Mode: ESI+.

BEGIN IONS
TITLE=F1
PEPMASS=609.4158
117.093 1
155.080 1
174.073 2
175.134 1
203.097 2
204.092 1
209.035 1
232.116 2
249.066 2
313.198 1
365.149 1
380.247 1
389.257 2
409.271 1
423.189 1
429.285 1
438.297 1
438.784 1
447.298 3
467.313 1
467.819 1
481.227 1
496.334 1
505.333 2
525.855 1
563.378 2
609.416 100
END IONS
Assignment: Losses from the precursor: C2H6O to 563.378. Fragments with one fitting formula: 117.093 C6H13O2+. Retention 624 s.

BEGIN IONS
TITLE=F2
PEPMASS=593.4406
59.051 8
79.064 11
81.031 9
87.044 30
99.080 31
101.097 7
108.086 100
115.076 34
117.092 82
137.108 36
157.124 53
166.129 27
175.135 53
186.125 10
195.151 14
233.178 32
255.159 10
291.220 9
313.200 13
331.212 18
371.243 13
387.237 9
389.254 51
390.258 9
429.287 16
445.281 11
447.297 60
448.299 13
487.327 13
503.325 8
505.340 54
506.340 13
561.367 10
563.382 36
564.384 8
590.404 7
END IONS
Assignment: Fragments with one fitting formula: 157.124 C9H17O2+, 87.044 C4H7O2+. Retention 627 s.

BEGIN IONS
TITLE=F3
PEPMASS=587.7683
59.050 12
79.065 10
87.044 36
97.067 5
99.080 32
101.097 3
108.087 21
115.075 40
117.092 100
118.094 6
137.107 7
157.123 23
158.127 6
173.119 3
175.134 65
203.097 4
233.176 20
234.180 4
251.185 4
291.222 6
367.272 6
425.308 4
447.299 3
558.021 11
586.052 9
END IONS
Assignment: Fragments with one fitting formula: 97.067 C6H9O+, 87.044 C4H7O2+, 59.050 C3H7O+. Retention 623 s.

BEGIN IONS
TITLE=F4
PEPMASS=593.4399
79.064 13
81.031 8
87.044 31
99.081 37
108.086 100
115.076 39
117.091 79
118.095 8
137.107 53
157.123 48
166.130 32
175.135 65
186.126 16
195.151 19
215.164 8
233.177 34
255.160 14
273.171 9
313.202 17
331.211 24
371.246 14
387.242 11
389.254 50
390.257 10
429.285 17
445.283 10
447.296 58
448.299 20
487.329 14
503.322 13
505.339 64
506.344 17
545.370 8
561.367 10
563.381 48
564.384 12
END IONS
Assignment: Fragments with one fitting formula: 87.044 C4H7O2+. Retention 628 s.

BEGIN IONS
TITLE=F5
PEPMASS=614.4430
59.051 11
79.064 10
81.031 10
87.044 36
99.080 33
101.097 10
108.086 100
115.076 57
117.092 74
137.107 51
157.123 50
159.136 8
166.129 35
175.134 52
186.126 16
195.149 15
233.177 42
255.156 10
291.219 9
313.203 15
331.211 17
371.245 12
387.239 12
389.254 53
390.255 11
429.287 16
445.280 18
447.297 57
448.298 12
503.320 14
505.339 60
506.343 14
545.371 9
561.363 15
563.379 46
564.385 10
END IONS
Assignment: Fragments with one fitting formula: 87.044 C4H7O2+, 59.051 C3H7O+. Retention 636 s.

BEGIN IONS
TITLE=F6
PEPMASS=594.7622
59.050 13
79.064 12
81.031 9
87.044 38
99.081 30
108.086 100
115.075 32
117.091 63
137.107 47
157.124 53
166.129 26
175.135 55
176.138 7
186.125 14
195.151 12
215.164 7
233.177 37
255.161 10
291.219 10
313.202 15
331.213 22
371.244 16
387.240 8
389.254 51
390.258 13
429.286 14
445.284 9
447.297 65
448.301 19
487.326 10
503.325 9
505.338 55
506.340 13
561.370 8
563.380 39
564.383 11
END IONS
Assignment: Fragments with one fitting formula: 87.044 C4H7O2+, 59.050 C3H7O+. Retention 628 s.

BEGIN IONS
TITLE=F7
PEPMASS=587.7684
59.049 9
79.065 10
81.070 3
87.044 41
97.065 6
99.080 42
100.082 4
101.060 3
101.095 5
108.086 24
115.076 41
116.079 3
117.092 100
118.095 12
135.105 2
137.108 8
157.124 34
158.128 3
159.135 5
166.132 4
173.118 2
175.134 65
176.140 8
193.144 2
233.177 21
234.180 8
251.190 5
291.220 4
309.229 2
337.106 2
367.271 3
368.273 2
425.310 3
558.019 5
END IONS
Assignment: Fragments with one fitting formula: 87.044 C4H7O2+, 59.049 C3H7O+. Retention 626 s.

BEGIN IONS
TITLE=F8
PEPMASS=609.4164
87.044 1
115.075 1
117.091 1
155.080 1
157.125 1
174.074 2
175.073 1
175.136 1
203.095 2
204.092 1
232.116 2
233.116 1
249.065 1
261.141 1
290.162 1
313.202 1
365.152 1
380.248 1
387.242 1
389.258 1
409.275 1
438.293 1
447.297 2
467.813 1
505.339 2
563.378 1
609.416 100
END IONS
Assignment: Losses from the precursor: C2H6O to 563.378. Fragments with one fitting formula: 87.044 C4H7O2+. Retention 623 s.

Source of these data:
Sample origin: Homo sapiens
Instrument: maXis
Preparation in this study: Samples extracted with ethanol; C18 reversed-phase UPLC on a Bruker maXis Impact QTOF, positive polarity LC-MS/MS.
This injection: material: skin swab; method: C18 RP-UPLC maXis Impact positive mode; clinical group: healthy late preterm infant
